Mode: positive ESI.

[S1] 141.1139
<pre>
52.0614: 30
68.0661: 33
85.0760: 37 C4H9N2+
112.0871: 100 C5H10N3+
141.1138: 92 C6H13N4+ (precursor)
</pre>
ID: [M+H]+ of C6H12N4; probably Methenamine, C1N2CN3CN1CN(C2)C3 or a near isomer. The spectrum may be mixed. Retention time: 16.6 min. Collision energy 40.
Candidates for C6H12N4 [M+H]+, with the chance of each: Methenamine, C1N2CN3CN1CN(C2)C3: 0.48; 1,3,5,7-tetrazatricyclo[5.1.1.13,5]decane, C1N2CN1CN1CN(C1)C2: 0.19; none of these: 0.33

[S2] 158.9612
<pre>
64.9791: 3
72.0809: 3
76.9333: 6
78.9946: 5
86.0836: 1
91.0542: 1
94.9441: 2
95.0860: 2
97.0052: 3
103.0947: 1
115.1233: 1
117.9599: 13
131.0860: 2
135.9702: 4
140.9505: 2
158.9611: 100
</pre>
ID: Composition CH5O5P2+; not identified further. This ion alone may not settle the call. Retention time: 16.6 min. Collision energy 40.

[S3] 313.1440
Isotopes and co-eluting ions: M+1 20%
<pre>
91.0545: 100 C7H7+
149.0237: 39 C8H5O3+
193.1348: 4
194.8991: 8
</pre>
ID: [M+H]+ of C19H20O4; probably Benzyl butyl phthalate, CCCCOC(=O)c1ccccc1C(=O)OCc1ccccc1 or a near isomer. Likely class: Benzene and substituted derivatives. Retention time: 16.6 min. Collision energy 40.
Candidates for C19H20O4 [M+H]+, with the chance of each: Benzyl butyl phthalate, CCCCOC(=O)c1ccccc1C(=O)OCc1ccccc1: 0.86; none of these: 0.14

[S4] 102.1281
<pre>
58.0654: 8 C3H8N+
74.0602: 10
74.0965: 12 C4H12N+
102.1280: 100 C6H16N+ (precursor)
</pre>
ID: Likely formula C6H15N ([M+H]+, ion C6H16N+). Retention time: 16.6 min. Collision energy 40.
Candidates for C6H15N [M+H]+, with the chance of each: Triethylamine, CCN(CC)CC: 0.41; hexylamine, CCCCCCN: 0.23; 1,3-Dimethylbutylamine, CC(C)CC(C)N: 0.04; none of these: 0.32

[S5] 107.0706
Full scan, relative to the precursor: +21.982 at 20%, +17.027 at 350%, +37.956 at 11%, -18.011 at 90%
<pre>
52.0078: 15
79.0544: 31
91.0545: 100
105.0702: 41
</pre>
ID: Likely formula C4H10O3 ([M+H]+, ion C4H11O3+). Some main peaks are unassigned, so the spectrum may be mixed. Retention time: 16.6 min. Collision energy 40.

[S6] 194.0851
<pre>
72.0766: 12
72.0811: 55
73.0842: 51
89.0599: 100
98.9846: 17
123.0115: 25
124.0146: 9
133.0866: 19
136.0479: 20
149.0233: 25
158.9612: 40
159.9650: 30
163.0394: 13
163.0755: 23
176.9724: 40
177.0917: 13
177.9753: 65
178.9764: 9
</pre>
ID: Composition C7H16NO3S+; not identified further. This ion alone may not settle the call. Some main peaks are unassigned, so the spectrum may be mixed. The spectrum may be mixed. Retention time: 16.6 min. Collision energy 40.

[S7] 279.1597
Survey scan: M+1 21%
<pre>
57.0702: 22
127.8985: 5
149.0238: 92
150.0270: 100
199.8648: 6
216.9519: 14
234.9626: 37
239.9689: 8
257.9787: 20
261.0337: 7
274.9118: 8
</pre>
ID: Likely formula C16H22O4 ([M+H]+, ion C16H23O4+). Some main peaks are unassigned, so the spectrum may be mixed. Retention time: 16.6 min. Collision energy 40.

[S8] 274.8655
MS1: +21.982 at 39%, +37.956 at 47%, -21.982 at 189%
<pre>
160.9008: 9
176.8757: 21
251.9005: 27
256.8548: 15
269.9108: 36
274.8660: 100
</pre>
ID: Reads as inorganic or metal-containing ion. Retention time: 16.6 min. Collision energy 40.

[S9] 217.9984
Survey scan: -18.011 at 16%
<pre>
98.9845: 23
156.0739: 7
158.9611: 74 CH5O5P2+
174.0848: 5
176.9717: 100 CH7O6P2+
</pre>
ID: Tentative composition C3H10NO6P2+. Likely class: Organic phosphonic acids and derivatives. Retention time: 16.6 min. Collision energy 40.

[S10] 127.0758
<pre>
63.0571: 44
81.0701: 100 C6H9+
127.0748: 62 C7H11O2+ (precursor)
</pre>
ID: Tentative composition C7H11O2+. May be an in-source fragment. The spectrum may be mixed. Retention time: 16.6 min. Collision energy 40.

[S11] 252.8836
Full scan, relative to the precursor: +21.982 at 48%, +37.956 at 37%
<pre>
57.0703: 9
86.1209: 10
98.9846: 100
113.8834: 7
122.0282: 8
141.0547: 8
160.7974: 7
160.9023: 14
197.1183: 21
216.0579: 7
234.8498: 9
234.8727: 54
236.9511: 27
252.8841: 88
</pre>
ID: Reads as inorganic or metal-containing ion. Retention time: 16.6 min. Collision energy 40.

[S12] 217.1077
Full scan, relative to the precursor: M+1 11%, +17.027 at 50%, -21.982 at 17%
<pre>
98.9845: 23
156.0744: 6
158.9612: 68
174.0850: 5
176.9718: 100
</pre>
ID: Composition C10H17O5+; not identified further. This ion alone may not settle the call. Some main peaks are unassigned, so the spectrum may be mixed. Retention time: 16.6 min. Collision energy 40.

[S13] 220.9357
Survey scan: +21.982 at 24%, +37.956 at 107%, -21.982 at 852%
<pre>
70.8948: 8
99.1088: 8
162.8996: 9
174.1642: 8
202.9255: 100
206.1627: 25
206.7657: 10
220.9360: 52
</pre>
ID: Reads as inorganic or metal-containing ion. Retention time: 16.6 min. Collision energy 40.

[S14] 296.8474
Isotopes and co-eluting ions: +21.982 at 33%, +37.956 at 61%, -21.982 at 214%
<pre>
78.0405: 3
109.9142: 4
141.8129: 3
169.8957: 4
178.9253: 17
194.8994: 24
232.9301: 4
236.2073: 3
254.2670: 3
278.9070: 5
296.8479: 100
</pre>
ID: Reads as inorganic or metal-containing ion. Retention time: 16.6 min. Collision energy 40.

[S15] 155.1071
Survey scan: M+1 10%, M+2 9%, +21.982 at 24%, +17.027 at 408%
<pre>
55.0546: 15 C4H7+
67.0545: 50 C5H7+
69.0700: 5 C5H9+
81.0701: 19 C6H9+
83.0495: 19 C5H7O+
83.0857: 5 C6H11+
95.0605: 5
95.0861: 15 C7H11+
99.0441: 8 C5H7O2+
109.1015: 39 C8H13+
110.0716: 100
111.0446: 17 C6H7O2+
113.0603: 17 C6H9O2+
114.0914: 9
127.0754: 12 C7H11O2+
137.0597: 6
137.0961: 11 C9H13O+
155.1066: 9 C9H15O2+ (precursor)
</pre>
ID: Likely formula C9H14O2 ([M+H]+, ion C9H15O2+). Retention time: 16.6 min. Collision energy 40.
Candidates for C9H14O2 [M+H]+, with the chance of each: 5-pentyl-3H-furan-2-one, CCCCCC1=CCC(=O)O1: 0.06; none of these: 0.94

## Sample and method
Acquired on: Thermo Q Exactive HF-X Orbitrap
This injection: run type: pooled QC; method: positive ion data-dependent MS/MS; material: Blood (serum); chromatography: HILIC; SeQuant ZIC- pHILIC (150 x 2.1mm,5um)
Data set: Aromatic Microbial Metabolite Hippuric Acid Potentiates Pro-Inflammatory Responses in Macrophages through TLR-MyD88 Signaling and Lipid Remodeling - Non-targeted metabolomics of C57BL/6 mice infected with Escherichia coli
Accession: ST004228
